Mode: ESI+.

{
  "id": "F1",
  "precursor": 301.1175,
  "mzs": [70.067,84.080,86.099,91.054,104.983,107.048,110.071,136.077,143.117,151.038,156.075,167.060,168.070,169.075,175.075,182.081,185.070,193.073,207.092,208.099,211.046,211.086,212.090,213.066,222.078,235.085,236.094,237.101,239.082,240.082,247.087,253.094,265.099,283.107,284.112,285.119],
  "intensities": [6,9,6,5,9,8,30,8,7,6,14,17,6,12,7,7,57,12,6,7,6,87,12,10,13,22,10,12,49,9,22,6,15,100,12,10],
  "ion": ["","C5H10N+","","C7H7+","","","","","","","","C11H7N2+ loss of C5H10O4","","","C11H11O2+ loss of C5H6N2O2","C9H12NO3+ loss of C7H5NO","C11H9N2O+ loss of C5H8O3","C10H11NO3+•","C14H11N2+ loss of C2H6O4","","","C13H11N2O+ loss of C3H6O3","","C12H9N2O2+ loss of C4H8O2","C14H10N2O+•","","C15H12N2O+•","","C14H11N2O2+ loss of C2H6O2","","C16H11N2O+ loss of 3 H2O","","","C16H15N2O3+ loss of H2O","",""]
}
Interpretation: Tentatively 3,4,5-trihydroxy-1-(9H-pyrido[3,4-b]indol-1-yl)pentan-1-one, O=C(CC(O)C(O)CO)c1nccc2c1[nH]c1ccccc12 (C16H16N2O4, [M+H]+). Class: Harmala alkaloids. It comes off at 186 s.
Possible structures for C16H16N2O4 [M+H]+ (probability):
3,4,5-trihydroxy-1-(9H-pyrido[3,4-b]indol-1-yl)pentan-1-one, O=C(CC(O)C(O)CO)c1nccc2c1[nH]c1ccccc12 (0.51)
something else (0.49)

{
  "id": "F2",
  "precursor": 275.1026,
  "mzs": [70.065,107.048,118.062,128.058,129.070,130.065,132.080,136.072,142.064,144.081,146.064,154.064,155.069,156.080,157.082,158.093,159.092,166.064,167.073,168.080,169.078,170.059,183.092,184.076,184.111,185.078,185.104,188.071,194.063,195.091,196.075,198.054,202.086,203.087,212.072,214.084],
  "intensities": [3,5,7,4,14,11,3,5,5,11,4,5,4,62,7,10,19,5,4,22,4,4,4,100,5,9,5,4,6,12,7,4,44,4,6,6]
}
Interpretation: Ranked ion formulas (unconfirmed): C14H15N2O4+ 0.81. If right, neutral C14H14N2O4, [M+H]+. Assuming C14H15N2O4+: assigned ions: 202.086 C12H12NO2+, 196.075 C13H10NO+, 195.091 C13H11N2+, 188.071 C11H10NO2+, 184.111 C13H14N+, 184.076 C12H10NO+, 183.092 C12H11N2+, 168.080 C12H10N+, 166.064 C12H8N+, 159.092 C10H11N2+, 156.080 C11H10N+, 155.069 C8H11O3+, 154.064 C11H8N+, 144.081 C10H10N+, 130.065 C9H8N+, 129.070 C10H9+, 107.048 C7H7O+. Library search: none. It comes off at 186 s.

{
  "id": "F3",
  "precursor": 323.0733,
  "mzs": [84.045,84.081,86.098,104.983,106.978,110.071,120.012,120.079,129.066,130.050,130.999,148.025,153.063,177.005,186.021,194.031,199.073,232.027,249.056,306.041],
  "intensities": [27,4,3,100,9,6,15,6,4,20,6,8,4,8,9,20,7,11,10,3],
  "ion": ["C4H6NO+","","","C3H5S2+","","","C3H6NO2S+","","C5H9N2O2+ loss of C6H10O3S2","C5H8NO3+ (piece *C(=O)CCC(N)C(=O)O)","C5H7S2+ loss of C6H12N2O5","","","","C7H8NO3S+ loss of C4H11NO2S","C6H12NO2S2+ (piece *NC(CSSCC=C)C(=O)O)","","C8H10NO5S+ loss of C3H9NS","",""]
}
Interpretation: [M+H]+ of C11H18N2O5S2, probably gamma-glutamyl-S-allylmercaptocysteine, C=CCSSCC(NC(=O)CCC(N)C(=O)O)C(=O)O. Class: Carboxylic acids and derivatives. It comes off at 189 s.
Possible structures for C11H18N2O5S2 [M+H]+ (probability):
gamma-glutamyl-S-allylmercaptocysteine, C=CCSSCC(NC(=O)CCC(N)C(=O)O)C(=O)O (0.75)
something else (0.25)

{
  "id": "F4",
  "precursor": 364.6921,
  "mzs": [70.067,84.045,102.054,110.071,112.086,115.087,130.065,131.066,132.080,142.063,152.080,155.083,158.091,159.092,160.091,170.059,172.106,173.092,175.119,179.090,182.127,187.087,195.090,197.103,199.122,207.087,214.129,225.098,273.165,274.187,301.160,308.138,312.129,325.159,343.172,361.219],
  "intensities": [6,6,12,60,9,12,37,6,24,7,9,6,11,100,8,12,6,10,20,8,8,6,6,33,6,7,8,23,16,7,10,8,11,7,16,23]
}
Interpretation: Small ions: 159.092 C10H11N2+, 132.080 C9H10N+, 130.065 C9H8N+, 110.071 C5H8N3+. Commonly read as 159.092 (tryptophan immonium), 130.065 (indole methylene), 110.071 (histidine immonium), though other structures fit. No formula scored well. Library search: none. It comes off at 195 s.

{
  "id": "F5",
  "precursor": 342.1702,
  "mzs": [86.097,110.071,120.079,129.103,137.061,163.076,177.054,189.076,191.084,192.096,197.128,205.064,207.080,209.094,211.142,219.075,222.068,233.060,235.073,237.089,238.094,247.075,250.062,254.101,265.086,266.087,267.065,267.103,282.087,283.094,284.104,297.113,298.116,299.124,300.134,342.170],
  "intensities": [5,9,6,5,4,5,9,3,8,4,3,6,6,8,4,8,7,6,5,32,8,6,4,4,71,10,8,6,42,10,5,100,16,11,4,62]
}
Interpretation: Losses from the precursor: C2H7N to 297.113. Small ions: 110.071 C5H8N3+. No formula scored well. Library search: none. It comes off at 199 s.

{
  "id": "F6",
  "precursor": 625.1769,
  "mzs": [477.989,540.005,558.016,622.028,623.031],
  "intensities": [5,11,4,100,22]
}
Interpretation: The ion is C28H33O16+. Much of the strong signal is not assigned to this ion. It comes off at 207 s.

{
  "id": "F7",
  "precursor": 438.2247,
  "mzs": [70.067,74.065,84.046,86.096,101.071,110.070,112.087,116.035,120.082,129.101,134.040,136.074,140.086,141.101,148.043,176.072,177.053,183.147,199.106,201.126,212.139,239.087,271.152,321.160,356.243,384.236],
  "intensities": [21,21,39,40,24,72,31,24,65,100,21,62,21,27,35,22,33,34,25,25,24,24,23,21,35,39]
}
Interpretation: Small ions: 116.035 C4H6NO3+, 112.087 C5H10N3+, 101.071 C4H9N2O+, 86.096 C5H12N+. Commonly read as 86.096 (leucine or isoleucine immonium), though other structures fit. No formula scored well. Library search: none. It comes off at 208 s.

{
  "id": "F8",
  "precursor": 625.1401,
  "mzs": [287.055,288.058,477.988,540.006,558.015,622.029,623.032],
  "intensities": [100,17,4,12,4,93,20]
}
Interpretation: Likely formula C27H28O17 ([M+H]+, ion C27H29O17+). Much of the strong signal is not assigned to this ion. It comes off at 214 s.

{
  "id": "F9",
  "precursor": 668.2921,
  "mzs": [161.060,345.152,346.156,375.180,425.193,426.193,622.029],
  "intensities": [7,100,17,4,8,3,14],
  "ion": ["C10H9O2+","C26H19N+•","","C21H27O6+","","",""]
}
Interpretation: The ion is C32H46NO14+. A better scan would help confirm this. It comes off at 226 s.

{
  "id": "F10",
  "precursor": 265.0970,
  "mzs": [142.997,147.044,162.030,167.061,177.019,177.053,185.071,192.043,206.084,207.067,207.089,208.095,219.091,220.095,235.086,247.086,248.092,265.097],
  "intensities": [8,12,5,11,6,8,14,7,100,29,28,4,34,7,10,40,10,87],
  "ion": ["","C9H7O2+ loss of C7H6N2","","C11H7N2+ (piece *c1nccc2c1[nH]c1ccccc12)","","","C11H9N2O+ loss of C5H4O","","C14H10N2+•","C14H9NO+•","","","C15H11N2+ loss of CH2O2","","C15H11N2O+ loss of CH2O","C16H11N2O+ loss of H2O","","C16H13N2O2+ (precursor)"]
}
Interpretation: [M+H]+ of C16H12N2O2, probably Perlolyrine, OCc1ccc(-c2nccc3c2[nH]c2ccccc23)o1. It comes off at 237 s.
Possible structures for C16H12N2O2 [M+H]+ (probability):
Perlolyrine, OCc1ccc(-c2nccc3c2[nH]c2ccccc23)o1 (0.72)
something else (0.28)

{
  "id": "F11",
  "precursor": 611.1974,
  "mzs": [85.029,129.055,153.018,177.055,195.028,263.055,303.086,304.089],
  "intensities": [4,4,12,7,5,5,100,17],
  "ion": ["","C6H9O3+","C7H5O4+","C10H9O3+","C9H7O5+","C13H11O6+","C16H15O6+",""]
}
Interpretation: [M+H]+ of C28H34O15; a weak lead is Hesperidin, COc1ccc(C2CC(=O)c3c(O)cc(OC4OC(COC5OC(C)C(O)C(O)C5O)C(O)C(O)C4O)cc3O2)cc1O or something close to it. Class: Flavonoids. It comes off at 243 s.
Possible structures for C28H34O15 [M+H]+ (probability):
Hesperidin, COc1ccc(C2CC(=O)c3c(O)cc(OC4OC(COC5OC(C)C(O)C(O)C5O)C(O)C(O)C4O)cc3O2)cc1O (0.52)
Neohesperidin, COc1ccc(C2CC(=O)c3c(O)cc(OC4OC(CO)C(O)C(O)C4OC4OC(C)C(O)C(O)C4O)cc3O2)cc1O (0.15)
something else (0.33)

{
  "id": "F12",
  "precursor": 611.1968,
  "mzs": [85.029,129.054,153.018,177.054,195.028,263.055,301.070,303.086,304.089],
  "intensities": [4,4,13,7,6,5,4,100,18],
  "ion": ["C4H5O2+","C6H9O3+","C7H5O4+","C10H9O3+","C9H7O5+","C13H11O6+","C16H13O6+","C16H15O6+",""]
}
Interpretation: [M+H]+ of C28H34O15; a weak lead is Hesperidin, COc1ccc(C2CC(=O)c3c(O)cc(OC4OC(COC5OC(C)C(O)C(O)C5O)C(O)C(O)C4O)cc3O2)cc1O or something close to it. Class: Flavonoids. It comes off at 244 s.
Possible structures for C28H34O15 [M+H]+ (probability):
Hesperidin, COc1ccc(C2CC(=O)c3c(O)cc(OC4OC(COC5OC(C)C(O)C(O)C5O)C(O)C(O)C4O)cc3O2)cc1O (0.52)
Neohesperidin, COc1ccc(C2CC(=O)c3c(O)cc(OC4OC(CO)C(O)C(O)C4OC4OC(C)C(O)C(O)C4O)cc3O2)cc1O (0.15)
something else (0.33)

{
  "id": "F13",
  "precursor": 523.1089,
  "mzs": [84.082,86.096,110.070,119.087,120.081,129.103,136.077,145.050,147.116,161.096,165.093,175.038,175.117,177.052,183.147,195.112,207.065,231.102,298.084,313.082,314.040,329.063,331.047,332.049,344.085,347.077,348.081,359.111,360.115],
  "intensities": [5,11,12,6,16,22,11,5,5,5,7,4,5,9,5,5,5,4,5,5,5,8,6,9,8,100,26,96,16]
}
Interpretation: Losses from the precursor: C6H8O6 to 347.077. Small ions: 120.081 C8H10N+, 86.096 C5H12N+. Commonly read as 120.081 (phenylalanine immonium), though other structures fit. No formula scored well. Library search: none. It comes off at 254 s.

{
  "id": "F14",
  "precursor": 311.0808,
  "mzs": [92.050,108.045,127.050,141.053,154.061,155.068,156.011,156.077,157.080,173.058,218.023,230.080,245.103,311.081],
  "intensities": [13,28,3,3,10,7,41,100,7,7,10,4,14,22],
  "ion": ["C6H6N+ (piece *c1ccc(N)cc1)","C6H6NO+","","","C6H8N3O2+ (piece *Nc1cc(OC)nc(OC)n1)","","C6H6NO2S+ (piece *S(=O)(=O)c1ccc(N)cc1)","C6H10N3O2+ (piece *Nc1cc(OC)nc(OC)n1)","","","C6H8N3O4S+ (piece *S(=O)(=O)Nc1cc(OC)nc(OC)n1)","","C12H13N4O2+ loss of H2O2S","C12H15N4O4S+ (precursor)"]
}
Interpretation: [M+H]+ of C12H14N4O4S, probably Sulfadimethoxine, COc1cc(NS(=O)(=O)c2ccc(N)cc2)nc(OC)n1. Class: Benzene and substituted derivatives. It comes off at 260 s.
Possible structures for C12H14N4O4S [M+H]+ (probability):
Sulfadimethoxine, COc1cc(NS(=O)(=O)c2ccc(N)cc2)nc(OC)n1 (0.79)
sulphamoprine, COc1cc(OC)nc(NS(=O)(=O)c2ccc(N)cc2)n1 (0.09)
Sulfadoxine, COc1ncnc(NS(=O)(=O)c2ccc(N)cc2)c1OC (0.05)
something else (0.07)

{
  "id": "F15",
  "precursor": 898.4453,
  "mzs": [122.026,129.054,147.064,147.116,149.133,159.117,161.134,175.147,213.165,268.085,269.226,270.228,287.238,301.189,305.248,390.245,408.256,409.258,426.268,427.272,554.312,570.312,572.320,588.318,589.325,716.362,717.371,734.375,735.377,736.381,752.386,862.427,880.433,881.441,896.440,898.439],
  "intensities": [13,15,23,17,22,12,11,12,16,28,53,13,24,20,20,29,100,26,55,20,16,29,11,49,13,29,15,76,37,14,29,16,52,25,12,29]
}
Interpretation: Losses from the precursor: H2O to 880.433, C6H10O4 to 752.386. Small ions: 159.117 C12H15+, 147.116 C11H15+, 129.054 C6H9O3+. No formula scored well. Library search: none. It comes off at 268 s.

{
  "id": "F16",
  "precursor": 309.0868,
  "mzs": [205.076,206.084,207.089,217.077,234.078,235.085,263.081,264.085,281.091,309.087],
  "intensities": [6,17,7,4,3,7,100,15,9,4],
  "ion": ["C14H9N2+ loss of C3H4O4","C14H10N2+•","","C15H9N2+ loss of C2H4O4","","","C16H11N2O2+ loss of CH2O2","","","C17H13N2O4+ (precursor)"]
}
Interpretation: [M+H]+ of C17H12N2O4, probably Flazin, O=C(O)c1cc2c([nH]c3ccccc32)c(-c2ccc(CO)o2)n1. Class: Harmala alkaloids. It comes off at 275 s.
Possible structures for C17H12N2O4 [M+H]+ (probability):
Flazin, O=C(O)c1cc2c([nH]c3ccccc32)c(-c2ccc(CO)o2)n1 (0.81)
something else (0.19)

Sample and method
Source given for the study: food metagenome
Mass spectrometer: maXis
Study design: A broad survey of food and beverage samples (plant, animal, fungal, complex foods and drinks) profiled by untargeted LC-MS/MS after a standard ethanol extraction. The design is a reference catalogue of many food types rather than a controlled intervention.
This injection: method: C18 reverse phase UHPLC, ESI positive, Bruker maXis impact HD; setting: solid material, frozen; material: Salsa_NFS; extract: ethanol-water (19:1); food category: food_source_plant
Project: GFOP - Food - Beverage - Data set 1
MassIVE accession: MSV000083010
